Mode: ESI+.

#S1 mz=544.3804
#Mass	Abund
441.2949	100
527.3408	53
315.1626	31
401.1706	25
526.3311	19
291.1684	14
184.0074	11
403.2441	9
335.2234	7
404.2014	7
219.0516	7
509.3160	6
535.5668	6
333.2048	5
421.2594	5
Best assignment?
Ion formula probably C29H54NO8+. This scan alone may not settle the call. Retention 16.9 min.

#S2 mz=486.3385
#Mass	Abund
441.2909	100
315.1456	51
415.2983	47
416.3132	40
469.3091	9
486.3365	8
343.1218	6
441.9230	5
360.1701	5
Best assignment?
Ion formula probably C26H48NO7+. This scan alone may not settle the call. Much of the strong signal is not assigned to this ion. Retention 16.9 min.

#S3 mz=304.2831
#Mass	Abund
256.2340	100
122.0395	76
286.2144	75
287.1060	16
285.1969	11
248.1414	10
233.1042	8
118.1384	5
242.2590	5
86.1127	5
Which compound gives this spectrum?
The ion is C17H38NO3+. This scan alone may not settle the call. Much of the strong signal is not assigned to this ion. Retention 17.1 min.

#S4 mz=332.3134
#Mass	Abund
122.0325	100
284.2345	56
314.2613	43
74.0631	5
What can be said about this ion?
The ion is C19H42NO3+. This scan alone may not settle the call. Much of the strong signal is not assigned to this ion. Retention 17.3 min.

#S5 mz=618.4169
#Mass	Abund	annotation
601.4136	100	C32H59NO9+•
475.2639	42
291.1955	35	C21H25N+•
335.2095	25
249.0864	19
461.2185	9
293.1217	9	C12H21O8+
209.0807	8
235.0695	8
247.1743	6
305.2010	6
205.0522	5
279.0880	5
165.0340	5
349.2424	4
Annotation?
The ion is C32H60NO10+. This scan alone may not settle the call. Retention 17.3 min.

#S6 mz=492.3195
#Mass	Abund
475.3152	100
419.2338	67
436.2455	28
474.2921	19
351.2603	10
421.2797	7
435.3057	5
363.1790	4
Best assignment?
Ion formula probably C28H47NO4P+. This scan alone may not settle the call. Much of the strong signal is not assigned to this ion. Retention 17.5 min.

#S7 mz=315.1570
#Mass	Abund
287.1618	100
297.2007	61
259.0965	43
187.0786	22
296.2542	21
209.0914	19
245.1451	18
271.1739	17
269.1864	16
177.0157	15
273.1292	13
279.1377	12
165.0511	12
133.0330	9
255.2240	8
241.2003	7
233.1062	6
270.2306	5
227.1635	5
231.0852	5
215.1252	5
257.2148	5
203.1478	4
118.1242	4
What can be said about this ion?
Ion formula probably C19H23O4+. Retention 17.7 min.

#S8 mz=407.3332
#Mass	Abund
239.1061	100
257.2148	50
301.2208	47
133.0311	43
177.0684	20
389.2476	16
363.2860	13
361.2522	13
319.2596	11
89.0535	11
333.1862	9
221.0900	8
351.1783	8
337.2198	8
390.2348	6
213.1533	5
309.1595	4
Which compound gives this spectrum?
Ion formula probably C22H47O6+. This scan alone may not settle the call. Much of the strong signal is not assigned to this ion. Retention 17.8 min.

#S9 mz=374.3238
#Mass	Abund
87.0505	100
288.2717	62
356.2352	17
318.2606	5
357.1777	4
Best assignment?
Ion formula probably C21H44NO4+. This scan alone may not settle the call. Much of the strong signal is not assigned to this ion. Retention 17.8 min.

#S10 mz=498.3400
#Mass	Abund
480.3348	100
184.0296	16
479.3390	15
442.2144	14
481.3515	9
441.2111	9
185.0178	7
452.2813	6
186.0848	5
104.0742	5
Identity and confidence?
Ion formula probably C27H48NO7+. This scan alone may not settle the call. Retention 18.0 min.

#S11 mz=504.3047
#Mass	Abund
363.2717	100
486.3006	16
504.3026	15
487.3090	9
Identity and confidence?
Ion formula probably C25H47NO7P+. This scan alone may not settle the call. Retention 18.0 min.

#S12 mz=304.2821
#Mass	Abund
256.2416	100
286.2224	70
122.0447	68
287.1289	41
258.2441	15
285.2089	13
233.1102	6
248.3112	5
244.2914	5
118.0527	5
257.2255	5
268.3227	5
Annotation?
Ion formula probably C17H38NO3+. This scan alone may not settle the call. Retention 18.1 min.

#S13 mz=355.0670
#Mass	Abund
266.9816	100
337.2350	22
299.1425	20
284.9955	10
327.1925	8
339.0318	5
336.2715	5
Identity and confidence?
Reads as siloxane background ion. This scan alone may not settle the call. Retention 18.2 min.

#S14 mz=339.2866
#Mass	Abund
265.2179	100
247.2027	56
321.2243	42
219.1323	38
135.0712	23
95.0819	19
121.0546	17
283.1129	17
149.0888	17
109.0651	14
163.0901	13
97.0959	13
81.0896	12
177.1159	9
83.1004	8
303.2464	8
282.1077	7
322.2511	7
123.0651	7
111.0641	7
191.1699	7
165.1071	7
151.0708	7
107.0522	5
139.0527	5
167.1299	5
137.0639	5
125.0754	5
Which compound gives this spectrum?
The ion is C21H39O3+. This scan alone may not settle the call. Much of the strong signal is not assigned to this ion. Retention 18.3 min.

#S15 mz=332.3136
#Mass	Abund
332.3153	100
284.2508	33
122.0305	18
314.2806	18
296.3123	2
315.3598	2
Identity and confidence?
Ion formula probably C19H42NO3+. This scan alone may not settle the call. Retention 18.3 min.

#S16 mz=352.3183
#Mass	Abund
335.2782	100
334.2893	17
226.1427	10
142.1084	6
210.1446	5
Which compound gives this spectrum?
The ion is C22H42NO2+. This scan alone may not settle the call. Much of the strong signal is not assigned to this ion. Retention 18.3 min.

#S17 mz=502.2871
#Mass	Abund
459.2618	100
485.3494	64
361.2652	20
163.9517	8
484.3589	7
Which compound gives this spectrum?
The ion is C23H46NNaO7P+. This scan alone may not settle the call. Much of the strong signal is not assigned to this ion. Retention 18.3 min.

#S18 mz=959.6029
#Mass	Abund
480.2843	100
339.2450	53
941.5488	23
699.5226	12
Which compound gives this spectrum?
Likely the lipid LPE 18:1 (C23H46NO7P, [2M+H]+). Another ion of the same compound would help confirm this. Retention 18.4 min.

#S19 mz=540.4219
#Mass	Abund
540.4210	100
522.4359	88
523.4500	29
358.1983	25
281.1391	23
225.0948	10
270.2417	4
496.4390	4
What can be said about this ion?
Ion formula probably C31H58NO6+. This scan alone may not settle the call. Much of the strong signal is not assigned to this ion. Retention 18.4 min.

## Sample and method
Sample origin: Homo sapiens
Instrument: LTQ Orbitrap Velos
Preparation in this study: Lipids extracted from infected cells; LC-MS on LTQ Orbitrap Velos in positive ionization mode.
Sample metadata: dose: MOI 5; method: lipidomics, positive ionization, LTQ Orbitrap Velos; time: 12 h post-infection; treatment: icSARS-CoV delta ORF6 mutant infection; strain: 2B4; material: cells
Dataset: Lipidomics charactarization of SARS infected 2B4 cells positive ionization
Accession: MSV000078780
